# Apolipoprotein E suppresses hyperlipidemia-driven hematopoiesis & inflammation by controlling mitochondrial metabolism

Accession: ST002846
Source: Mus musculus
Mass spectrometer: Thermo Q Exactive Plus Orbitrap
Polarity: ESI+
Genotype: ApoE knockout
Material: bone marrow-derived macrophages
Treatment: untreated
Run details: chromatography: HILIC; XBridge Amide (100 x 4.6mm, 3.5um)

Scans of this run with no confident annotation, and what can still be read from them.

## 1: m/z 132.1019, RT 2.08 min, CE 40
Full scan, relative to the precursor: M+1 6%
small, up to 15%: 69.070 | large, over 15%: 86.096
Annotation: [M+H]+ of C6H13NO2; a weak lead is Isoleucine, CCC(C)C(N)C(=O)O or something close to it. (p = 0.53).
Fragment ions: m/z 69.070 C5H9+; m/z 86.096 C5H12N+
Possible structures for C6H13NO2 [M+H]+ (probability): Isoleucine, CCC(C)C(N)C(=O)O, p=0.32; Leucine, CC(C)CC(N)C(=O)O, p=0.09; Norleucine, CCCCC(N)C(=O)O, p=0.03; not listed, p=0.56

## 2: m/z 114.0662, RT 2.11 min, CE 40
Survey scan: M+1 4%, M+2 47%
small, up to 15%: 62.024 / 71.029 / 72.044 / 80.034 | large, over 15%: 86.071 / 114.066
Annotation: [M+H]+ of C4H7N3O; best candidate, uncertain: Creatinine, CN1CC(=O)NC1=N. (p = 0.63).
Fragment ions: m/z 72.044 C3H6NO+; m/z 86.071 C3H8N3+; m/z 114.066 C4H8N3O+ precursor
Possible structures (probability): Creatinine, CN1CC(=O)NC1=N as [M+H]+, p=0.63; Creatine, CN(CC(=O)O)C(=N)N as [M+H-H2O]+, p=0.03; not listed, p=0.34

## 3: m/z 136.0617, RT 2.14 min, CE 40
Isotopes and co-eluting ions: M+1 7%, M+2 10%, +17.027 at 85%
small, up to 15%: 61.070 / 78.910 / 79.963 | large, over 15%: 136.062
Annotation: Best ion formula, uncertain: C5H6N5+.

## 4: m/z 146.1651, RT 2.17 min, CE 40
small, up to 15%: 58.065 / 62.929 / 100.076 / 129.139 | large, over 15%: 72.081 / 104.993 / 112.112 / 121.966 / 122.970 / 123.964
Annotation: [M+H]+ of C7H19N3; probably spermidine, NCCCCNCCCN or a near isomer. The spectrum may be mixed.

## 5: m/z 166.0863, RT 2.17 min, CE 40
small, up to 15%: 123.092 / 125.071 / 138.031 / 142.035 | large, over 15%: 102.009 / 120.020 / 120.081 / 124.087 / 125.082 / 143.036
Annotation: [M+H]+ of C9H11NO2; best candidate, uncertain: Phenylalanine, NC(Cc1ccccc1)C(=O)O. The spectrum may be mixed.

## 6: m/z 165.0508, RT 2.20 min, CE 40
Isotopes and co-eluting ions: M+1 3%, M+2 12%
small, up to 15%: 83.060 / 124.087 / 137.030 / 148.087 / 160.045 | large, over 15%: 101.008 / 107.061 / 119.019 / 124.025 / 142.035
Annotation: Probably not a sample metabolite as such: magnesium adduct ion, MgC6H9N2O2+. (p = 0.94)

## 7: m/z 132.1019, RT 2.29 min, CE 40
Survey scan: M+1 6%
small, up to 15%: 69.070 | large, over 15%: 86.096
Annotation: [M+H]+ of C6H13NO2; a weak lead is Isoleucine, CCC(C)C(N)C(=O)O or something close to it. Class: Carboxylic acids and derivatives. (p = 0.53).
Fragment ions: m/z 69.070 C5H9+; m/z 86.096 C5H12N+
Possible structures for C6H13NO2 [M+H]+ (probability): Isoleucine, CCC(C)C(N)C(=O)O, p=0.32; Leucine, CC(C)CC(N)C(=O)O, p=0.09; Norleucine, CCCCC(N)C(=O)O, p=0.03; not listed, p=0.56

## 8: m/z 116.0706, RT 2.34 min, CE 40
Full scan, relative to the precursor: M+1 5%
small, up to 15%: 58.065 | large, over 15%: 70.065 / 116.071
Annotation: Ion C5H10NO2+, likely [M+H]+ of C5H9NO2; structure open. Class: Carboxylic acids and derivatives. (p = 0.71).
Fragment ions: m/z 58.065 C3H8N+; m/z 70.065 C4H8N+; m/z 116.071 C5H10NO2+ precursor
Possible structures for C5H9NO2 [M+H]+ (probability): Proline, O=C(O)C1CCCN1, p=0.34; not listed, p=0.66

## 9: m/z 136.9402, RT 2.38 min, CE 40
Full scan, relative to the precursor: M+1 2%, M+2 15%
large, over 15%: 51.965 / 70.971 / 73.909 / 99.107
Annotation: Reads as inorganic or metal-containing ion. (p = 0.65)

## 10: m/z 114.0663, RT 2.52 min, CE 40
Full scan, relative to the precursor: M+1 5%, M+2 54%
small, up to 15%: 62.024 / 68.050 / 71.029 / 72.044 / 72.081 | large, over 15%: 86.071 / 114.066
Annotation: [M+H]+ of C4H7N3O; best candidate, uncertain: Creatinine, CN1CC(=O)NC1=N. (p = 0.63).
Fragment ions: m/z 72.044 C3H6NO+; m/z 86.071 C3H8N3+; m/z 114.066 C4H8N3O+ precursor
Possible structures (probability): Creatinine, CN1CC(=O)NC1=N as [M+H]+, p=0.63; Creatine, CN(CC(=O)O)C(=N)N as [M+H-H2O]+, p=0.03; not listed, p=0.34

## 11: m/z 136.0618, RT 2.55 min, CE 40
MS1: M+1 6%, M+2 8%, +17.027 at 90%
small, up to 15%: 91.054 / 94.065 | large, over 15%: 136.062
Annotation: The ion is C5H6N5+. A better scan would help confirm this.

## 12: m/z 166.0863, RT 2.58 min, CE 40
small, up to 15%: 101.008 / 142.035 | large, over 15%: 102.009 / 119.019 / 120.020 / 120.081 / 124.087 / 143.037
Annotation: [M+H]+ of C9H11NO2; best candidate, uncertain: Phenylalanine, NC(Cc1ccccc1)C(=O)O. The spectrum may be mixed.

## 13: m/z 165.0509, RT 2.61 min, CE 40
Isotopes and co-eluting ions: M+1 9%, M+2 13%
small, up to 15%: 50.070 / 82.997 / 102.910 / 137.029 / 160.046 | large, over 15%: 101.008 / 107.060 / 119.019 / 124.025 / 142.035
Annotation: Probably not a sample metabolite as such: magnesium adduct ion, MgC6H9N2O2+. (p = 0.65)

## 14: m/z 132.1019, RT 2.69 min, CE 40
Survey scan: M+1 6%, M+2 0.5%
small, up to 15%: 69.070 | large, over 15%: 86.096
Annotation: [M+H]+ of C6H13NO2; a weak lead is Isoleucine, CCC(C)C(N)C(=O)O or something close to it. Class: Carboxylic acids and derivatives. (p = 0.53).
Fragment ions: m/z 69.070 C5H9+; m/z 86.096 C5H12N+
Possible structures for C6H13NO2 [M+H]+ (probability): Isoleucine, CCC(C)C(N)C(=O)O, p=0.32; Leucine, CC(C)CC(N)C(=O)O, p=0.09; Norleucine, CCCCC(N)C(=O)O, p=0.03; not listed, p=0.56

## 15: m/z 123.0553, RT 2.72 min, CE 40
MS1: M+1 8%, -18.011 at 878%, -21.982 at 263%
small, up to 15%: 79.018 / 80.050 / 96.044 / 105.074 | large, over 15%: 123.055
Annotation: [M+H]+ of C6H6N2O; a weak lead is Nicotinamide, NC(=O)c1cccnc1 or something close to it. (p = 0.53).
Fragment ions: m/z 79.018 C5H3O+; m/z 80.050 C5H6N+; m/z 96.044 C5H6NO+; m/z 123.055 C6H7N2O+ precursor
Possible structures for C6H6N2O [M+H]+ (probability): Nicotinamide, NC(=O)c1cccnc1, p=0.45; Isonicotinamide, NC(=O)c1ccncc1, p=0.03; not listed, p=0.52

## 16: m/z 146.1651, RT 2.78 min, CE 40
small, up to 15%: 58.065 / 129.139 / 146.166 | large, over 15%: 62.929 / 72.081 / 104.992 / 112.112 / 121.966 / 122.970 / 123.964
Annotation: [M+H]+ of C7H19N3; probably spermidine, NCCCCNCCCN or a near isomer. Some main peaks are unassigned, so the spectrum may be mixed. The spectrum may be mixed.

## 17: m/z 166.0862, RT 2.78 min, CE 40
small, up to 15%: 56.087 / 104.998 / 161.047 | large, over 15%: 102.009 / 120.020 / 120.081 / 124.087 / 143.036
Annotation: [M+H]+ of C9H11NO2; best candidate, uncertain: Phenylalanine, NC(Cc1ccccc1)C(=O)O. The spectrum may be mixed.

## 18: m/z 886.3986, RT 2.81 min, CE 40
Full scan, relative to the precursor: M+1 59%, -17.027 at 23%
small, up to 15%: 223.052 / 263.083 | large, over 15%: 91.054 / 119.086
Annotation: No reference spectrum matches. No formula scored well. By mass alone: 119.086 C9H11+, 91.054 C7H7+. Possible markers: 91.054 (benzyl or tropylium).

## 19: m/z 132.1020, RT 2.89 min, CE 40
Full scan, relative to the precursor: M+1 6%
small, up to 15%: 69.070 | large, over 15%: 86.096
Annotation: [M+H]+ of C6H13NO2; a weak lead is Isoleucine, CCC(C)C(N)C(=O)O or something close to it. (p = 0.53).
Fragment ions: m/z 69.070 C5H9+; m/z 86.096 C5H12N+
Possible structures for C6H13NO2 [M+H]+ (probability): Isoleucine, CCC(C)C(N)C(=O)O, p=0.32; Leucine, CC(C)CC(N)C(=O)O, p=0.09; Norleucine, CCCCC(N)C(=O)O, p=0.03; not listed, p=0.56

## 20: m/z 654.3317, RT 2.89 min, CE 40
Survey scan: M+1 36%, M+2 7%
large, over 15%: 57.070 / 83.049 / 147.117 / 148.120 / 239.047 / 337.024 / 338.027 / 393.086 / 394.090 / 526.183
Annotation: Ion C33H54NO8P2+, likely [M+NH4]+ of C33H50O8P2; structure open. (p = 0.73).
Fragment ions: m/z 57.070 C4H9+; m/z 83.049 C5H7O+; m/z 147.117 C11H15+; m/z 239.047 C11H12O4P+; m/z 337.024 C11H15O8P2+; m/z 393.086 C15H23O8P2+
Possible structures for C33H50O8P2 [M+NH4]+ (probability): CC(C)(C)c1ccc(OP2(=O)OCC3(CO2)COP(=O)(Oc2ccc(C(C)(C)C)cc2C(C)(C)C)OC3)c(C(C)(C)C)c1, p=0.41; not listed, p=0.59

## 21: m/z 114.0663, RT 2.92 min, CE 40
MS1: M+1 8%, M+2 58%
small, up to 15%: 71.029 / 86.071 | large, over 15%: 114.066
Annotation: [M+H]+ of C4H7N3O; best candidate, uncertain: Creatinine, CN1CC(=O)NC1=N. (p = 0.64).
Fragment ions: m/z 86.071 C3H8N3+; m/z 114.066 C4H8N3O+ precursor
Possible structures (probability): Creatinine, CN1CC(=O)NC1=N as [M+H]+, p=0.64; Creatine, CN(CC(=O)O)C(=N)N as [M+H-H2O]+, p=0.03; not listed, p=0.33

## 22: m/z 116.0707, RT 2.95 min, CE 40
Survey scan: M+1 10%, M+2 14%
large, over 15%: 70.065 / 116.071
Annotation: [M+H]+ of C5H9NO2; best candidate, uncertain: Proline, O=C(O)C1CCCN1. (p = 0.67).
Fragment ions: m/z 70.065 C4H8N+; m/z 116.071 C5H10NO2+ precursor
Possible structures for C5H9NO2 [M+H]+ (probability): Proline, O=C(O)C1CCCN1, p=0.67; 2-(prop-1-enylamino)acetic acid, CC=CNCC(=O)O, p=0.04; not listed, p=0.29

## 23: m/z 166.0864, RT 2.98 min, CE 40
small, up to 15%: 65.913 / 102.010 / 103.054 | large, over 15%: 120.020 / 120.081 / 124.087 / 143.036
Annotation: [M+H]+ of C9H11NO2; probably Phenylalanine, NC(Cc1ccccc1)C(=O)O or a near isomer. (p = 0.70) The spectrum may be mixed.
Fragment ions: m/z 103.054 C8H7+; m/z 120.020 C7H4O2+•; m/z 120.081 C8H10N+
Possible structures for C9H11NO2 [M+H]+ (probability): Phenylalanine, NC(Cc1ccccc1)C(=O)O, p=0.45; not listed, p=0.55

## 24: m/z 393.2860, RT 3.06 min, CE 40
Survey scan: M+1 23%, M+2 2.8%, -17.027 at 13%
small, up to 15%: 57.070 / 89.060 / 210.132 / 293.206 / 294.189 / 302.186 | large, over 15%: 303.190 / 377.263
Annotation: Best ion formula, uncertain: C21H37N4O3+. Some main peaks are unassigned, so the spectrum may be mixed.

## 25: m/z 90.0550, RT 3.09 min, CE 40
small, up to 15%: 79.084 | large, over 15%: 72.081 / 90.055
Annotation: The ion is C3H8NO2+. A better scan would help confirm this. Some main peaks are unassigned, so the spectrum may be mixed.

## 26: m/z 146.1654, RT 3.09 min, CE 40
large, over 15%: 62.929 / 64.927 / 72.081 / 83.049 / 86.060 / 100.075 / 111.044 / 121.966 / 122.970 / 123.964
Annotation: The ion is C7H20N3+. Some main peaks are unassigned, so the spectrum may be mixed. The spectrum may be mixed.

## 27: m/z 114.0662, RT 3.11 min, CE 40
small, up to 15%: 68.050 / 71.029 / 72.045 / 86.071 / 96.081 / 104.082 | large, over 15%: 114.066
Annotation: [M+H]+ of C4H7N3O; a weak lead is Creatinine, CN1CC(=O)NC1=N or something close to it. (p = 0.52).
Fragment ions: m/z 72.045 C3H6NO+; m/z 86.071 C3H8N3+; m/z 114.066 C4H8N3O+ precursor
Possible structures (probability): Creatinine, CN1CC(=O)NC1=N as [M+H]+, p=0.26; Creatine, CN(CC(=O)O)C(=N)N as [M+H-H2O]+, p=0.07; not listed, p=0.67

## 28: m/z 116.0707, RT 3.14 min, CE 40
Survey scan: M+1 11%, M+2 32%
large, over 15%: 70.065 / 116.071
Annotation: Ion C5H10NO2+, likely [M+H]+ of C5H9NO2; structure open. (p = 0.77).
Fragment ions: m/z 70.065 C4H8N+; m/z 116.071 C5H10NO2+ precursor
Possible structures for C5H9NO2 [M+H]+ (probability): Proline, O=C(O)C1CCCN1, p=0.34; Allylglycine, C=CCC(N)C(=O)O, p=0.04; not listed, p=0.62

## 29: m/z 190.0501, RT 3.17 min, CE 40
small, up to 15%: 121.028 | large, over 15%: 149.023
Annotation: Best ion formula, uncertain: C10H8NO3+. (p = 0.57).
Fragment ions: m/z 121.028 C7H5O2+; m/z 149.023 C8H5O3+

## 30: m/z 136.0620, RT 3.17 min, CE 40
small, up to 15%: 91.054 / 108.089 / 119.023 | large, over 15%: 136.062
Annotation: Best ion formula, uncertain: C5H6N5+.

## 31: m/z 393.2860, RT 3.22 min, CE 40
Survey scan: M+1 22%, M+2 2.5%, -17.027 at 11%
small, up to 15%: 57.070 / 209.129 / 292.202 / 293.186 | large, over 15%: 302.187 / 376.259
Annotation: [M+NH4]+ of C21H33N3O3; best candidate, uncertain: CC(C)(C)C(=O)Nc1cc(NC(=O)C(C)(C)C)cc(NC(=O)C(C)(C)C)c1. Class: Benzene and substituted derivatives. (p = 0.65).
Fragment ions: m/z 57.070 C4H9+; m/z 209.129 C11H17N2O2+; m/z 292.202 C16H26N3O2+; m/z 293.186 C16H25N2O3+; m/z 376.259 C21H34N3O3+
Possible structures for C21H33N3O3 [M+NH4]+ (probability): CC(C)(C)C(=O)Nc1cc(NC(=O)C(C)(C)C)cc(NC(=O)C(C)(C)C)c1, p=0.65; N-[3,5-bis(2-methylbutanoylamino)phenyl]-2-methylbutanamide, CCC(C)C(=O)Nc1cc(NC(=O)C(C)CC)cc(NC(=O)C(C)CC)c1, p=0.05; not listed, p=0.30

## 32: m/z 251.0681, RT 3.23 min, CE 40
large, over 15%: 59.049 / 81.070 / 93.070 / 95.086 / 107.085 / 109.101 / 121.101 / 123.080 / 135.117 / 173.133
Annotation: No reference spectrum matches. Candidate ion formulas, none certain: C9H16O6P+, score 0.41. By mass alone: 123.080 C8H11O+, 109.101 C8H13+, 107.085 C8H11+, 95.086 C7H11+, 93.070 C7H9+, 81.070 C6H9+, 59.049 C3H7O+. The spectrum may be mixed.

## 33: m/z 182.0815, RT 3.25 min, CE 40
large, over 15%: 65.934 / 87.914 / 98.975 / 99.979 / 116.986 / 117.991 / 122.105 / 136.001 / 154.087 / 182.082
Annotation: Best ion formula, uncertain: C9H12NO3+. A better scan would help confirm this. Some main peaks are unassigned, so the spectrum may be mixed. The spectrum may be mixed.

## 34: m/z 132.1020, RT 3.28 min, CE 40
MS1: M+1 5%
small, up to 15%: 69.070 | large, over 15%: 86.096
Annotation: [M+H]+ of C6H13NO2; a weak lead is Isoleucine, CCC(C)C(N)C(=O)O or something close to it. (p = 0.53).
Fragment ions: m/z 69.070 C5H9+; m/z 86.096 C5H12N+
Possible structures for C6H13NO2 [M+H]+ (probability): Isoleucine, CCC(C)C(N)C(=O)O, p=0.32; Leucine, CC(C)CC(N)C(=O)O, p=0.09; Norleucine, CCCCC(N)C(=O)O, p=0.03; not listed, p=0.56
